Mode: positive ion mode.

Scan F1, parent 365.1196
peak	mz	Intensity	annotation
1	55.0547	130	C4H7+
2	69.0702	67	C5H9+
3	81.0700	79	C6H9+
4	85.0284	122	C4H5O2+
5	93.0698	69	C7H9+
6	95.0855	135	C7H11+
7	97.1012	176	C7H13+
8	107.0856	132	C8H11+
9	120.0113	133	C3H6NO2S+
10	120.9954	140	C3H5O3S+
11	122.0269	310	C3H8NO2S+
12	125.0962	117	C8H13O+
13	135.1167	194	C10H15+
14	151.9834	295	C3H6NO2S2+
15	153.1274	203	C10H17O+
16	153.9989	86	C3H8NO2S2+
17	177.9991	70	C5H8NO2S2+ (loss of C9H17NO3)
18	195.0261	73
19	241.0309	307	C6H13N2O4S2+ (loss of C8H12O)
20	244.0999	1000	C11H18NO3S+ (loss of C3H7NO2S)
21	245.1033	80
22	246.1158	167	C11H20NO3S+ (loss of C3H5NO2S)
Interpretation: Ion C14H25N2O5S2+, likely [M+H]+ of C14H24N2O5S2; structure open. RT = 181 s

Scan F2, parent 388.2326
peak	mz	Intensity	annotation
1	60.0811	151	C3H10N+
2	61.0400	69
3	85.0284	252	C4H5O2+
4	93.0697	68	C7H9+
5	107.0854	83	C8H11+
6	119.0854	87	C9H11+
7	121.1011	490	C9H13+
8	131.0853	99	C10H11+
9	133.1011	76	C10H13+
10	135.1164	56	C10H15+
11	144.1019	68	C7H14NO2+
12	147.1167	75	C11H15+
13	149.0961	185	C10H13O+
14	167.1066	284	C10H15O2+
15	175.1480	81	C13H19+
16	185.1170	53	C10H17O3+
17	191.1063	101	C12H15O2+ (loss of C7H19NO5)
18	209.1168	46	C12H17O3+ (loss of C7H17NO4)
19	211.1323	52	C12H19O3+ (loss of C7H15NO4)
20	293.1375	194	C16H21O5+ (loss of C3H13NO2)
21	311.1481	52	C16H23O6+ (loss of C3H11NO)
22	388.2327	1000	C19H34NO7+ (precursor)
Interpretation: Tentatively the lipid CAR 12:2;O3 (C19H33NO7, [M+H]+). RT = 181 s

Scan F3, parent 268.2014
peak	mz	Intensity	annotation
1	81.0448	199	C4H5N2+ (loss of C10H21NO2)
2	83.0604	26
3	84.0444	63	C4H6NO+ (loss of C10H20N2O)
4	95.0602	71	C5H7N2+ (loss of C9H19NO2)
5	95.0854	67	C7H11+ (loss of C7H15N3O2)
6	107.0602	153	C6H7N2+ (loss of C8H19NO2)
7	123.0803	50	C8H11O+ (loss of C6H15N3O)
8	124.0868	209	C6H10N3+ (loss of C8H16O2)
9	125.0708	302	C6H9N2O+ (loss of C8H17NO)
10	129.0655	46	C5H9N2O2+ (loss of C9H17N)
11	130.0497	244
12	134.0963	40
13	140.1066	36
14	142.0973	225	C6H12N3O+ (loss of C8H14O)
15	147.0761	47
16	173.0959	26
17	191.1063	26
18	215.1067	26
19	233.1169	29
20	250.1910	1000	C14H24N3O+ (loss of H2O)
21	251.1943	78
22	268.2013	392	C14H26N3O2+ (precursor)
Interpretation: [M+H]+ of C14H25N3O2; best candidate, uncertain: CCCCCCCC(=O)NC(CO)Cc1cnc[nH]1. A better scan would help confirm this. RT = 181 s.
Ranked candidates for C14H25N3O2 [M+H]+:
CCCCCCCC(=O)NC(CO)Cc1cnc[nH]1 0.52
something else 0.48

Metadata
Organism or sample type: Homo sapiens
MS platform: Q Exactive
Study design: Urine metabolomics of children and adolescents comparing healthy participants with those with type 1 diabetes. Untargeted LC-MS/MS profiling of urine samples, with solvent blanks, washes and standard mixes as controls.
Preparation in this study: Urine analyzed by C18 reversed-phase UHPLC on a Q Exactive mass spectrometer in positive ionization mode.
Sample: clinical group: healthy; method: C18 RP-UHPLC positive mode, Q Exactive; material: urine
Study: SEED Grants - - Urine
Accession: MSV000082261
